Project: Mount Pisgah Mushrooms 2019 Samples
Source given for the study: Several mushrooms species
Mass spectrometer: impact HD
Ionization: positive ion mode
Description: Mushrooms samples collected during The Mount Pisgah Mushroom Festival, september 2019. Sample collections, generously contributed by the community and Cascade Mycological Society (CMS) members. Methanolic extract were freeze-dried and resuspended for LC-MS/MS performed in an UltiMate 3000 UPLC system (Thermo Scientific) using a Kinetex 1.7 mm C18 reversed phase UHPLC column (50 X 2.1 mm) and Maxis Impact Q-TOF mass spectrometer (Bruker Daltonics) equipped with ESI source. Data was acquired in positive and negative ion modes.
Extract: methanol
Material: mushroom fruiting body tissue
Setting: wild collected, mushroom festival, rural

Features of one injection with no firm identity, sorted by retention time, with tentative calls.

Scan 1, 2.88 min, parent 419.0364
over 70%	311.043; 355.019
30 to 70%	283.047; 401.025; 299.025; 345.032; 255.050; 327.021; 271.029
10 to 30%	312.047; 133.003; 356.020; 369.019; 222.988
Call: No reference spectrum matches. No confident formula. Mass differences fit H2O to 401.025, CH2O2 + H2O to 355.019.

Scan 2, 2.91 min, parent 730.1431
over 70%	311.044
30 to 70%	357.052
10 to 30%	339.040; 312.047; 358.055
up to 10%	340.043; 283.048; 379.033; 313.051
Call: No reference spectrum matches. Ranked ion formulas (unconfirmed): C36H28NO16+ (score 0.16, explains 100%).

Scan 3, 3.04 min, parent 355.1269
over 70%	255.050 [C12H10NNaO4+•]
30 to 70%	283.046 [C13H10NNaO5+•]; 311.043
10 to 30%	355.125 [precursor]; 194.077; 240.088 [C11H14NO5+]; 221.091 [C11H13N2O3+]
up to 10%	256.054; 239.102 [C11H15N2O4+]; 199.058 [C7H12NaO5+]; 144.057; 188.999; 213.119; 265.035
Call: Tentative composition C17H20N2NaO5+.

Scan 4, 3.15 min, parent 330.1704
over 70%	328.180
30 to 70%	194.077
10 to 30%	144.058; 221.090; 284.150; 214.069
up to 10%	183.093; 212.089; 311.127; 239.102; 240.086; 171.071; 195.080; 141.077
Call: Tentative composition C19H24NO4+. This scan alone may not settle the call. Much of the strong signal is not assigned to this ion.

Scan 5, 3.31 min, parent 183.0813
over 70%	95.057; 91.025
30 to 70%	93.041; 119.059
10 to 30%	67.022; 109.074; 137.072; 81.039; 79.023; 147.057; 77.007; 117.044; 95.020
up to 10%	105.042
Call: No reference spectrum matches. No confident formula.

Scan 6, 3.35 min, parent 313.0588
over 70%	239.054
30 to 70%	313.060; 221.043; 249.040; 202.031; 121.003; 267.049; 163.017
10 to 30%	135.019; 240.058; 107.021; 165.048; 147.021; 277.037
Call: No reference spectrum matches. No confident formula. Mass differences fit 2 H2O to 277.037.

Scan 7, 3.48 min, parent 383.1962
over 70%	284.151 [C17H20N2O2+•]
30 to 70%	266.140 [C14H20NO4+]
10 to 30%	285.154; 168.060; 123.017; 366.198; 167.047
up to 10%	381.180; 144.058; 296.043; 217.108; 202.130; 105.041; 169.061
Call: Tentative composition C22H27N2O4+. This scan alone may not settle the call.

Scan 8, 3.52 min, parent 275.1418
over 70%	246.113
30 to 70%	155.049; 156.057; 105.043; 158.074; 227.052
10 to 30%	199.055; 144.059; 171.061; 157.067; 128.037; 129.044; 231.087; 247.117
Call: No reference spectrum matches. No confident formula.

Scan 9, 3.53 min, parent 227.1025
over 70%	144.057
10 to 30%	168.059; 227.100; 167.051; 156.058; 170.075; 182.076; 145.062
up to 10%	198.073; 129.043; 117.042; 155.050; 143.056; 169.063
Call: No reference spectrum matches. Ranked ion formulas (unconfirmed): C10H15N2O4+ (score 0.43, explains 36%).

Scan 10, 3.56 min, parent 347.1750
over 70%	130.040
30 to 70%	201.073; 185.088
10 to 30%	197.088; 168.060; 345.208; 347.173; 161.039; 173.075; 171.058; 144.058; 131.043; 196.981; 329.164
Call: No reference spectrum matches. No confident formula. Mass differences fit H2O to 329.164.

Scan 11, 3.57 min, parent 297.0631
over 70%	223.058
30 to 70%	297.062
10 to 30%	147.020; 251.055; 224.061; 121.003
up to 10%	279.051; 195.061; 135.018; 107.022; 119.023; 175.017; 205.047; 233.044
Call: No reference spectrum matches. Ranked ion formulas (unconfirmed): C10H13F3N2O3P+ (score 0.08, explains 79%).

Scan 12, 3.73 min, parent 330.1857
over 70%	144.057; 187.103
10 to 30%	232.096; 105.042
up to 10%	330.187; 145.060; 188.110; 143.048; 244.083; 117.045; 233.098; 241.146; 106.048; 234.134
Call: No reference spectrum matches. Ranked ion formulas (unconfirmed): C15H28N3O3S+ (score 0.34, explains 70%).

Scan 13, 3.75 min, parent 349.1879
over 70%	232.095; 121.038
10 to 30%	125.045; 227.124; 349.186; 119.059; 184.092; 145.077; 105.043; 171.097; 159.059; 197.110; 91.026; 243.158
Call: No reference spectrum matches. No confident formula.

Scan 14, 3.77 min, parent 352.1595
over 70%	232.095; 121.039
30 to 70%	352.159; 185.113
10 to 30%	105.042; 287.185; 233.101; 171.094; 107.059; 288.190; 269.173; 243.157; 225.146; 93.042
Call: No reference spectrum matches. No confident formula.

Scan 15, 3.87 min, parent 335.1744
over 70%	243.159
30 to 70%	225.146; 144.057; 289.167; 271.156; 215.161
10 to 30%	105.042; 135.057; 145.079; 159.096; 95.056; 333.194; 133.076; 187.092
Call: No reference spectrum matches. No confident formula. Mass differences fit CH2O2 + H2O to 271.156. Low-mass fragments fit 133.076 C8H9N2+.

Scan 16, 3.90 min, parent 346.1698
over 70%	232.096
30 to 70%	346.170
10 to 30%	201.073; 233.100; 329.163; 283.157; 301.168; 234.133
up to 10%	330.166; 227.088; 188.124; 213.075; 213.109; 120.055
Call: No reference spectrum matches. Ranked ion formulas (unconfirmed): C16H28NO5S+ (score 0.09, explains 66%). Low-mass fragments fit 120.055 C6H6N3+.

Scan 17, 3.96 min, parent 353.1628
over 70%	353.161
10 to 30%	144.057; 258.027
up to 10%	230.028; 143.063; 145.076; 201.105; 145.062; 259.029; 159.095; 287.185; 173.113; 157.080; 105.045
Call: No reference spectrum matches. No confident formula. Low-mass fragments fit 145.076 C9H9N2+, 105.045 C6H5N2+.

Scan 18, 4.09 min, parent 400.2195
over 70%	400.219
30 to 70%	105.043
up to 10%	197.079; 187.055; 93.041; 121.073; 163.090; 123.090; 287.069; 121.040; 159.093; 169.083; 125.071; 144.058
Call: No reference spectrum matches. No confident formula. Low-mass fragments fit 125.071 C6H9N2O+.

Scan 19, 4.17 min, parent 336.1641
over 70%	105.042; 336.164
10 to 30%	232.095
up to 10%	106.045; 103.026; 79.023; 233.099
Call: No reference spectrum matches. Ranked ion formulas (unconfirmed): C18H26NO3S+ (score 0.13, explains 74%); C12H27NNaO8+ (score 0.08, explains 76%).

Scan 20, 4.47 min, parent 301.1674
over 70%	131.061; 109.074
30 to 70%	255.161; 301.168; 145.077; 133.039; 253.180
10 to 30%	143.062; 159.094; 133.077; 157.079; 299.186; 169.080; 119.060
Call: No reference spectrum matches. No confident formula. Mass differences fit CH2O2 to 255.161. Low-mass fragments fit 119.060 C7H7N2+.

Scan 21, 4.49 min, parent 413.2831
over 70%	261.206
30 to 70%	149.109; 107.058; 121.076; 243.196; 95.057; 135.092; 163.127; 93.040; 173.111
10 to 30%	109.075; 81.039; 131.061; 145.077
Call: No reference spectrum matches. No confident formula. Low-mass fragments fit 135.092 C8H11N2+, 121.076 C7H9N2+.

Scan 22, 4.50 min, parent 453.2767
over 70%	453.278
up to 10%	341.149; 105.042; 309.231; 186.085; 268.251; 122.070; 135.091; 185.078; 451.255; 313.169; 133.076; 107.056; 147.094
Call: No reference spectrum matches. No confident formula. Low-mass fragments fit 135.091 C8H11N2+, 133.076 C8H9N2+, 122.070 C6H8N3+.

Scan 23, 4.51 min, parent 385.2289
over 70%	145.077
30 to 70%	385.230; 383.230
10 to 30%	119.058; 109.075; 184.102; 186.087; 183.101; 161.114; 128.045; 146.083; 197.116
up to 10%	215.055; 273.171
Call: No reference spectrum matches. No confident formula.

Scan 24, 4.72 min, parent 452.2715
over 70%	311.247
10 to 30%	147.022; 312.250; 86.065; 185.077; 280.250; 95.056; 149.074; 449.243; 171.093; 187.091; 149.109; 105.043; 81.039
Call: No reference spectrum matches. No confident formula.

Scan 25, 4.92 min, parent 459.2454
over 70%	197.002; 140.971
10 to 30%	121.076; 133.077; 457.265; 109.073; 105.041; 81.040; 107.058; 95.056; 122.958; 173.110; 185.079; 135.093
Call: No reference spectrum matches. No confident formula. Low-mass fragments fit 121.076 C7H9N2+.

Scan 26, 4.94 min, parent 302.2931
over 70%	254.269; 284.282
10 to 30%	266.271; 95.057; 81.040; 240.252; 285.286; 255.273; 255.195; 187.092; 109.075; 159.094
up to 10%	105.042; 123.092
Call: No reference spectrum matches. No confident formula. Mass differences fit H2O to 284.282, 2 H2O to 266.271.

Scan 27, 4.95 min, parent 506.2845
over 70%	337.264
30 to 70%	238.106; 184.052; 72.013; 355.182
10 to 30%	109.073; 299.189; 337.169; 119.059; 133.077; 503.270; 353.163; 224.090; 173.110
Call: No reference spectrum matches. No confident formula.

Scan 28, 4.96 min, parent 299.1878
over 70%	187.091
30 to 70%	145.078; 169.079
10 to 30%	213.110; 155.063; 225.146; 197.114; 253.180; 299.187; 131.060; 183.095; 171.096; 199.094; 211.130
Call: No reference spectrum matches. No confident formula. Low-mass fragments fit 131.060 C8H7N2+.

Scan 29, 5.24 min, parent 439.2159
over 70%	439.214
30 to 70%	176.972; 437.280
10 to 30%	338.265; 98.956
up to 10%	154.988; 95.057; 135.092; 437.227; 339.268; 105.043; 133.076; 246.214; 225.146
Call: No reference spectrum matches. No confident formula. Low-mass fragments fit 133.076 C8H9N2+.
